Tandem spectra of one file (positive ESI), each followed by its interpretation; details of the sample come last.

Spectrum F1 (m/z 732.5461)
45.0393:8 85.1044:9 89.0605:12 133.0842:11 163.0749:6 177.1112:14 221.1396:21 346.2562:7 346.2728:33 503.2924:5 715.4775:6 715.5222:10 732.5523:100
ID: Ion formula probably C36H78NO13+. It comes off at 7.9 min.
Peak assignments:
89.0605 C4H9O2+
163.0749 C10H11O2+
177.1112 C8H17O4+
221.1396 C10H21O5+
346.2728 C22H36NO2+
715.5222 C36H75O13+ (NH3 lost)
732.5523 C36H78NO13+ (precursor)

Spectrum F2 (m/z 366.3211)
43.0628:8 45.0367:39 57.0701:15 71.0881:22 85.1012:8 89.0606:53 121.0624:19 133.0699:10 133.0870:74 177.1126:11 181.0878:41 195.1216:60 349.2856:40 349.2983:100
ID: Likely formula C19H40O5 ([M+NH4]+, ion C19H44NO5+). It comes off at 7.7 min.

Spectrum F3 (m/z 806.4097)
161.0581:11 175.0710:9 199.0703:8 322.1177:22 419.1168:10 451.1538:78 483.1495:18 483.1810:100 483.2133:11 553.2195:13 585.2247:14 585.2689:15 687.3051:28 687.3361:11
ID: Ion formula probably C45H60NO12+. It comes off at 7.7 min.
Peak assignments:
419.1168 C17H23O12+
483.1495 C22H27O12+
483.1810 C30H27O6+
483.2133 C23H33NO10+•
553.2195 C26H35NO12+•
585.2247 C30H35NO11+•
585.2689 C32H41O10+
687.3051 C39H45NO10+•

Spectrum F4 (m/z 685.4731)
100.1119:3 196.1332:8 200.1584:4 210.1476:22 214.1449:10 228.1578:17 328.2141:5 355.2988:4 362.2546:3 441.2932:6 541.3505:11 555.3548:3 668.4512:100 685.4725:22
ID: Tentatively CCC(C)C1C(=O)OC(C(C)C)C(=O)N(C)C(CC(C)C)C(=O)OC(C(C)C)C(=O)N(C)C(C(C)C)C(=O)OC(C(C)C)C(=O)N1C or a related isomer (C35H61N3O9, [M+NH4]+). Likely class: Peptidomimetics. It comes off at 7.8 min.
Peak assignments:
196.1332 C11H18NO2+
214.1449 C11H20NO3+
668.4512 C35H62N3O9+ (NH3 lost)
685.4725 C35H65N4O9+ (precursor)
Ranked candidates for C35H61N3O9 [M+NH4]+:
Enniatin A1, CCC(C)C1C(=O)OC(C(C)C)C(=O)N(C)C(C(C)CC)C(=O)OC(C(C)C)C(=O)N(C)C(C(C)C)C(=O)OC(C(C)C)C(=O)N1C: 0.07
CCC(C)C1C(=O)OC(C(C)C)C(=O)N(C)C(CC(C)C)C(=O)OC(C(C)C)C(=O)N(C)C(C(C)C)C(=O)OC(C(C)C)C(=O)N1C: 0.07
CCC(C)C1OC(=O)C(C(C)C)N(C)C(=O)C(C(C)C)OC(=O)C(CC(C)C)N(C)C(=O)C(C(C)C)OC(=O)C(C(C)C)N(C)C1=O: 0.05
CCC(C)C1OC(=O)C(C(C)C)N(C)C(=O)C(C(C)C)OC(=O)C(C(C)C)N(C)C(=O)C(C(C)C)OC(=O)C(CC(C)C)N(C)C1=O: 0.05
none of these: 0.76

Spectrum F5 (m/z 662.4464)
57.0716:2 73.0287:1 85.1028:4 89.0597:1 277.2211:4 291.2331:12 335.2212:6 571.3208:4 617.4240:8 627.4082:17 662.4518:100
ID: Precursor loses H2O + NH3 to 627.4082, CH3NO to 617.4240. Low-mass fragments fit 89.0597 C4H9O2+, 73.0287 C3H5O2+. No confident formula. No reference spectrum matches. It comes off at 7.7 min.

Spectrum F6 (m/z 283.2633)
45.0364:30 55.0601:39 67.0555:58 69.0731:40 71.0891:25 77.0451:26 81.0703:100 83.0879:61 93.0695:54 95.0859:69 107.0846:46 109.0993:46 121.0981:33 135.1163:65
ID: The ion is C18H35O2+. It comes off at 7.8 min.

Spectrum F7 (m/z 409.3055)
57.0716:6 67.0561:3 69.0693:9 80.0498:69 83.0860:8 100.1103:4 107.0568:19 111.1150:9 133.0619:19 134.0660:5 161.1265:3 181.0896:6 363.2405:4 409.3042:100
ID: Formula candidates: C23H41N2O4+, score 0.62. The first would be C23H40N2O4 as [M+H]+. Under C23H41N2O4+: main product ions: 133.0619 C4H9N2O3+, 83.0860 C6H11+, 80.0498 C5H6N+, 69.0693 C5H9+. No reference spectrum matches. It comes off at 7.8 min.

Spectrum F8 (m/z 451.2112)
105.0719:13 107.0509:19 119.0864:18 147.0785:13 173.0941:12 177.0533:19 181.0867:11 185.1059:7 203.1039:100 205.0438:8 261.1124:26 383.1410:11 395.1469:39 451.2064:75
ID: Precursor loses C4H8 to 395.1469. Low-mass fragments fit 119.0864 C9H11+. No confident formula. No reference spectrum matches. It comes off at 7.9 min.

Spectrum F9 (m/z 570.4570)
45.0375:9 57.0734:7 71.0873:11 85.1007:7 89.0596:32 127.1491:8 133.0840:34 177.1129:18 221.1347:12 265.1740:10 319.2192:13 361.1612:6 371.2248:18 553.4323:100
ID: Likely formula C29H60O9 ([M+NH4]+, ion C29H64NO9+). Likely class: Organooxygen compounds. A better scan would help confirm this. It comes off at 7.8 min.
Peak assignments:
85.1007 C6H13+
89.0596 C4H9O2+
127.1491 C9H19+
177.1129 C8H17O4+
553.4323 C29H61O9+ (NH3 lost)
Ranked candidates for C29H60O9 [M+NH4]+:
CCCCCCCCCCCCCOCCOCCOCCOCCOCCOCCOCCOCCO: 0.34
CC(C)CCCCCCCCCCOCCOCCOCCOCCOCCOCCOCCOCCO: 0.06
none of these: 0.60

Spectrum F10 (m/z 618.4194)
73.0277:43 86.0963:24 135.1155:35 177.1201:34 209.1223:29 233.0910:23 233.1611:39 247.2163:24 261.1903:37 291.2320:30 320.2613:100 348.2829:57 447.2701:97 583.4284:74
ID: Low-mass fragments fit 86.0963 C5H12N+, 73.0277 C3H5O2+. Often a marker: 86.0963 (leucine or isoleucine immonium); isomers are possible. No confident formula. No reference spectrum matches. It comes off at 7.7 min.

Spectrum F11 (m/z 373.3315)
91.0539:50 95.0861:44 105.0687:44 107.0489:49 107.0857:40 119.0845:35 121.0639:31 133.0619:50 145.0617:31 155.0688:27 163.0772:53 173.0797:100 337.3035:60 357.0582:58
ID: Ion formula probably C22H45O4+. It comes off at 7.8 min.

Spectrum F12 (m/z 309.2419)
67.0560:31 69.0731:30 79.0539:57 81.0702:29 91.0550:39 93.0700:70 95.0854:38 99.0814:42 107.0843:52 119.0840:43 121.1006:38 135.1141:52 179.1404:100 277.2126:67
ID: The ion is C19H33O3+. A better scan would help confirm this. It comes off at 7.8 min.

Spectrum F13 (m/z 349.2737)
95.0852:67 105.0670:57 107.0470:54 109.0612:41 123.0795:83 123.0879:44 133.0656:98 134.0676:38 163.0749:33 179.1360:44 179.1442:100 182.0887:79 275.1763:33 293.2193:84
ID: Low-mass fragments fit 95.0852 C7H11+. No confident formula. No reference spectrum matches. It comes off at 7.8 min.

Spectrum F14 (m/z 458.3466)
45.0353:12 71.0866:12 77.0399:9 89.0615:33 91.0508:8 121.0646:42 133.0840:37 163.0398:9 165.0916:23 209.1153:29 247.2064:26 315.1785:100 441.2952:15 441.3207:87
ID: Tentatively CCCCCCC(C)(C)c1ccc(OCCOCCOCCOCCOCCO)cc1 or a related isomer (C25H44O6, [M+NH4]+). Likely class: Benzene and substituted derivatives. It comes off at 7.7 min.
Peak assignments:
71.0866 C5H11+
121.0646 C8H9O+
163.0398 C9H7O3+
165.0916 C10H13O2+
247.2064 C17H27O+
315.1785 C16H27O6+
441.3207 C25H45O6+ (NH3 lost)
Ranked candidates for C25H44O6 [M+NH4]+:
CCCCCCC(C)(C)c1ccc(OCCOCCOCCOCCOCCO)cc1: 0.27
CCCCCCCCCc1ccc(OCCOCCOCCOCCOCCO)cc1: 0.12
CCC(C)CCC(CC)c1ccc(OCCOCCOCCOCCOCCO)cc1: 0.03
none of these: 0.58

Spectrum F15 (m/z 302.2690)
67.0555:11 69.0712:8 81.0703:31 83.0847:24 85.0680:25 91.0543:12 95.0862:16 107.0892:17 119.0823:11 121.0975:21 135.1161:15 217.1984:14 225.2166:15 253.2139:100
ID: Ion formula probably C17H36NO3+. A better scan would help confirm this. It comes off at 7.8 min.

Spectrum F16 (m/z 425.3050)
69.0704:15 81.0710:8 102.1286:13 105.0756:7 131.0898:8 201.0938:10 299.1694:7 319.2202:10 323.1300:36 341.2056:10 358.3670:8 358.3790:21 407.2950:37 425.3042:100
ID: Ion formula probably C28H41O3+. It comes off at 7.8 min.

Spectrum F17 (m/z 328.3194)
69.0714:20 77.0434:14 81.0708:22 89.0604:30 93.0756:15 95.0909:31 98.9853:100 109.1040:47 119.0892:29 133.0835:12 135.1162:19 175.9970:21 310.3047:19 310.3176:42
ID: The ion is C20H42NO2+. A better scan would help confirm this. Some main peaks are unassigned, so the spectrum may be mixed. It comes off at 7.8 min.

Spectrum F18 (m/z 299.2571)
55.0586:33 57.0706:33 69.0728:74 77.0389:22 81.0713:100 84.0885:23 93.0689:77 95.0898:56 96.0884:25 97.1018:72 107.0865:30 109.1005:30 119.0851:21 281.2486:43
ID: The ion is C18H35O3+. It comes off at 7.9 min.

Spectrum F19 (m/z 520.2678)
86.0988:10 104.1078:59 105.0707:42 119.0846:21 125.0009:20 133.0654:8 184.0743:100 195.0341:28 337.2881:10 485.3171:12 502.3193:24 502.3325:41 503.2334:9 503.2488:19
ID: Low-mass fragments fit 105.0707 C8H9+, 104.1078 C5H14NO+. Often a marker: 104.1078 (choline); isomers are possible. No confident formula. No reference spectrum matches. It comes off at 7.7 min.

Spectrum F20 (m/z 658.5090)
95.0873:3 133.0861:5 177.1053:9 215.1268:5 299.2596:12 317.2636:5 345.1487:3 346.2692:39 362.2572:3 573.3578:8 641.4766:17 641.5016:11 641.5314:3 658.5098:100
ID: Tentatively C13-Alcohol-10-ethoxylate, CCCCCCCCCCCCCOCCOCCOCCOCCOCCOCCOCCOCCOCCOCCO or a related isomer (C33H68O11, [M+NH4]+). Likely class: Organooxygen compounds. A better scan would help confirm this. It comes off at 7.8 min.
Peak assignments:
133.0861 C6H13O3+
215.1268 C11H19O4+
299.2596 C18H35O3+
658.5098 C33H72NO11+ (precursor)
Ranked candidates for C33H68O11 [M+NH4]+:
C13-Alcohol-10-ethoxylate, CCCCCCCCCCCCCOCCOCCOCCOCCOCCOCCOCCOCCOCCOCCO: 0.33
CC(C)CCCCCCCCCCOCCOCCOCCOCCOCCOCCOCCOCCOCCOCCO: 0.06
none of these: 0.61

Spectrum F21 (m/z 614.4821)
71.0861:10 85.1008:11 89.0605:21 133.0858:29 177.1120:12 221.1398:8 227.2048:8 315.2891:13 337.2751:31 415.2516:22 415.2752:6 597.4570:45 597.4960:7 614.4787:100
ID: Precursor loses NH3 to 597.4570. Low-mass fragments fit 89.0605 C4H9O2+, 85.1008 C6H13+, 71.0861 C5H11+. Often a marker: 89.0605 (polyethylene glycol unit); isomers are possible. No confident formula. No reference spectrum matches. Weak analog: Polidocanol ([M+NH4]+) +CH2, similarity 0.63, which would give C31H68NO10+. It comes off at 7.8 min.

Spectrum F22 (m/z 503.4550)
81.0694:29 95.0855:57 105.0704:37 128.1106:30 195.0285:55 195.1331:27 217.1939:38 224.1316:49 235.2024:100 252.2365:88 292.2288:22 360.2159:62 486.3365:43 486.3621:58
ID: Low-mass fragments fit 105.0704 C8H9+, 95.0855 C7H11+, 81.0694 C6H9+. No confident formula. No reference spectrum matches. It comes off at 7.8 min.

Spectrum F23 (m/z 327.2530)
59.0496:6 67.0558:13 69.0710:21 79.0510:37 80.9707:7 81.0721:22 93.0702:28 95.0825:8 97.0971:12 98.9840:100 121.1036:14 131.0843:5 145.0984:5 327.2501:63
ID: Low-mass fragments fit 93.0702 C7H9+, 69.0710 C5H9+, 59.0496 C3H7O+. No confident formula. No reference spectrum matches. It comes off at 7.9 min.

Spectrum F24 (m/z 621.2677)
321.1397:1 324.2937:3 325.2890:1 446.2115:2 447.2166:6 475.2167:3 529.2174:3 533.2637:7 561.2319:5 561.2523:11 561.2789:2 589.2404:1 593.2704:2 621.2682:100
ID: Precursor loses CO to 593.2704, CH4O to 589.2404. No confident formula. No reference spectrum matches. It comes off at 7.8 min.

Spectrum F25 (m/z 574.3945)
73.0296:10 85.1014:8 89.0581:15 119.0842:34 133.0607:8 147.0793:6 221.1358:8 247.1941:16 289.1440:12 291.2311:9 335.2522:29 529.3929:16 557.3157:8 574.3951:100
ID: Low-mass fragments fit 85.1014 C6H13+, 73.0296 C3H5O2+. No confident formula. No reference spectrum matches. It comes off at 7.8 min.

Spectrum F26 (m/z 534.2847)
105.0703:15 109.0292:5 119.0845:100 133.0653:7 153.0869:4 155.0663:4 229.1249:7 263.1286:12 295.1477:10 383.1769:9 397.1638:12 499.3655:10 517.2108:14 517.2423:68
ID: Ion formula probably C32H40NO6+. Another ion of the same compound would help confirm this. It comes off at 7.9 min.
Peak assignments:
105.0703 C8H9+
109.0292 C6H5O2+
119.0845 C9H11+
133.0653 C9H9O+
263.1286 C15H19O4+
295.1477 C23H19+
397.1638 C23H25O6+

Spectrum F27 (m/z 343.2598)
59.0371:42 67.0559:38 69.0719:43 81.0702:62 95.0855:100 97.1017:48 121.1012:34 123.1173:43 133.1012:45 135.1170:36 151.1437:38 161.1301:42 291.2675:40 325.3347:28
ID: Low-mass fragments fit 135.1170 C10H15+, 133.1012 C10H13+, 123.1173 C9H15+, 121.1012 C9H13+, 97.1017 C7H13+, 95.0855 C7H11+, 81.0702 C6H9+. No confident formula. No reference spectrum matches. It comes off at 7.8 min.

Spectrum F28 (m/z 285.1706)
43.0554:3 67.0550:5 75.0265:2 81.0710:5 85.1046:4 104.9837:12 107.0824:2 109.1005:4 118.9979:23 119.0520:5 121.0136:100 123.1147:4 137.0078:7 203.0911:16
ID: Formula candidates: C15H25O5+, score 0.57; C16H29S2+, score 0.10. The first would be C15H24O5 as [M+H]+. Under C15H25O5+: main product ions: 203.0911 C9H15O5+, 121.0136 C3H5O5+, 118.9979 C3H3O5+, 109.1005 C8H13+, 81.0710 C6H9+, 67.0550 C5H7+. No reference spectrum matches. It comes off at 7.8 min.

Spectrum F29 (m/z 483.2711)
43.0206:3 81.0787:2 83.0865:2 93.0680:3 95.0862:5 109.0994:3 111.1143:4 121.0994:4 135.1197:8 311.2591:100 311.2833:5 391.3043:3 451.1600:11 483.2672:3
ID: Likely formula C22H43O9P ([M+H]+, ion C22H44O9P+). Likely class: Glycerophospholipids. A better scan would help confirm this. It comes off at 7.7 min.
Peak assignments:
95.0862 C7H11+
311.2591 C19H35O3+
483.2672 C22H44O9P+ (precursor)

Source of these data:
Acquired on: TripleTOF 5600
Method: positive mode, TripleTOF 5600
Run type: pooled QC
Data set: Nitrogen deposition soil samples
Repository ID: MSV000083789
